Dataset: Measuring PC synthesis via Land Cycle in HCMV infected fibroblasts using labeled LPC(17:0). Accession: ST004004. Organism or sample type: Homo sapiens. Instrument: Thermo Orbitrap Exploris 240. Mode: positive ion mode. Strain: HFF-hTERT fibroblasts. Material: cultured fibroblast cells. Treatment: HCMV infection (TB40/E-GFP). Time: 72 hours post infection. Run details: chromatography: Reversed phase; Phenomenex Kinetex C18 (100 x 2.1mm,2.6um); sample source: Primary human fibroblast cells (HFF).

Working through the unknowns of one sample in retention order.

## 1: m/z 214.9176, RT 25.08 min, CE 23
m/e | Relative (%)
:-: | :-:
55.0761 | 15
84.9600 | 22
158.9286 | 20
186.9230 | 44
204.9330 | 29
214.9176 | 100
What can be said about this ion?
Reads as inorganic or metal-containing ion.

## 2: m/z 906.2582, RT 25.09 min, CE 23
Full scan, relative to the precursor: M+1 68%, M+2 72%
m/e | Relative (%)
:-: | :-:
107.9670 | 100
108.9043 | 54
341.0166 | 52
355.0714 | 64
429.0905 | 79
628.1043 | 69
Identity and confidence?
Reads as siloxane background ion. This scan alone may not settle the call.

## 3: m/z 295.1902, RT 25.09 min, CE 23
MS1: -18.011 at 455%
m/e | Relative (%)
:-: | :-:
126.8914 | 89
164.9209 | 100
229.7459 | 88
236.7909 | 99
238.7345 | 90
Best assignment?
Tentative composition C17H27O4+. Much of the strong signal is not assigned to this ion.

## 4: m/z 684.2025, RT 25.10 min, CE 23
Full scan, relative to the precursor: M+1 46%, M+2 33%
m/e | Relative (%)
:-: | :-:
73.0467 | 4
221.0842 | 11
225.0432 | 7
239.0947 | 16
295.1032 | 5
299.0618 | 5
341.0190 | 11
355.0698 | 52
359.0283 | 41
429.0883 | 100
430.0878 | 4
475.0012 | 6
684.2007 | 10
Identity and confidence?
Reads as siloxane background ion.

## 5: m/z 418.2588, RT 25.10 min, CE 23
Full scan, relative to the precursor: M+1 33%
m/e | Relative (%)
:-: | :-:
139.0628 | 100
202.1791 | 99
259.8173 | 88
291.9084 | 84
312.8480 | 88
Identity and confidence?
Tentative composition C24H36NO5+. Much of the strong signal is not assigned to this ion.

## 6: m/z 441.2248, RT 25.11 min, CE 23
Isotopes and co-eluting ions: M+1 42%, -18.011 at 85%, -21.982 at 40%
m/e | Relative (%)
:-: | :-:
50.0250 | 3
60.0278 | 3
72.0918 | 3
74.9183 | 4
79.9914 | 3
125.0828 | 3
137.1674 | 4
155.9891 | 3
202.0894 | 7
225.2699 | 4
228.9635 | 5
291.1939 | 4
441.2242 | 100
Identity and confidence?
Ion formula C24H34NaO6+; adduct and structure open. This scan alone may not settle the call.

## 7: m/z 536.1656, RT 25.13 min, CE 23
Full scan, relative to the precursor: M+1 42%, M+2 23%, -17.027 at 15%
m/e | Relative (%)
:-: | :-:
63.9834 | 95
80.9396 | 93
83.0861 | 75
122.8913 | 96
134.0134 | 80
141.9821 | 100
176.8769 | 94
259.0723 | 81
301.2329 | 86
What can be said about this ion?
Reads as siloxane background ion. This scan alone may not settle the call.

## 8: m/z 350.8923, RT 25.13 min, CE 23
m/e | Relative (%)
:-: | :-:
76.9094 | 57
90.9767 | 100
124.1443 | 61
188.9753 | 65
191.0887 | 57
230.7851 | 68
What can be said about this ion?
Reads as inorganic or metal-containing ion.

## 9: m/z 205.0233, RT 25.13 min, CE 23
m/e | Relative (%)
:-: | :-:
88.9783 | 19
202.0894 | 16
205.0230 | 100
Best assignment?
Reads as inorganic or metal-containing ion. This scan alone may not settle the call. The spectrum may be mixed.

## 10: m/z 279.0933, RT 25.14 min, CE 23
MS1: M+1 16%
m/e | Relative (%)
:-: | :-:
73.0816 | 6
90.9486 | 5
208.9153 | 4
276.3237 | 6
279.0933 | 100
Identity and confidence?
Tentative composition C18H16OP+. This scan alone may not settle the call.

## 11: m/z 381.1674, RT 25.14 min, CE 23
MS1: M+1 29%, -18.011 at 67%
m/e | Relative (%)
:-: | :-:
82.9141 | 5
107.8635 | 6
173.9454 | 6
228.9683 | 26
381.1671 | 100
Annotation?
Ion formula C21H26NaO5+; adduct and structure open. This scan alone may not settle the call.

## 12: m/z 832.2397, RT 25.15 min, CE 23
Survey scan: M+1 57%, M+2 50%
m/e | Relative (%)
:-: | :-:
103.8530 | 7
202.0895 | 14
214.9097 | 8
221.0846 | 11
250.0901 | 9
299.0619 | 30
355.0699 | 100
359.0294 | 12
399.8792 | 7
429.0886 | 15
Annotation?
Reads as siloxane background ion. This scan alone may not settle the call.

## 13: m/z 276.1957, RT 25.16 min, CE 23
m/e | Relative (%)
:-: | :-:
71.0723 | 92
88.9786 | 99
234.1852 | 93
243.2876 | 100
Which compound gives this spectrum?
Tentative composition C17H26NO2+. Much of the strong signal is not assigned to this ion.

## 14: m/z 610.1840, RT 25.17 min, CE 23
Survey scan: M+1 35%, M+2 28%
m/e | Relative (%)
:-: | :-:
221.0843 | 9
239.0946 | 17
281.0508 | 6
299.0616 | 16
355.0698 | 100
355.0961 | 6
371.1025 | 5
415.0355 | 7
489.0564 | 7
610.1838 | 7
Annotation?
Reads as siloxane background ion.

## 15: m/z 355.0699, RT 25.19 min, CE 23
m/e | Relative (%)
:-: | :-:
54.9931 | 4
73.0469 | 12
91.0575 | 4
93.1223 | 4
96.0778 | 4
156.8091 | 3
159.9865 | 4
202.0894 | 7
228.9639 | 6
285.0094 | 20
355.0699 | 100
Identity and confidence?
Reads as siloxane background ion.
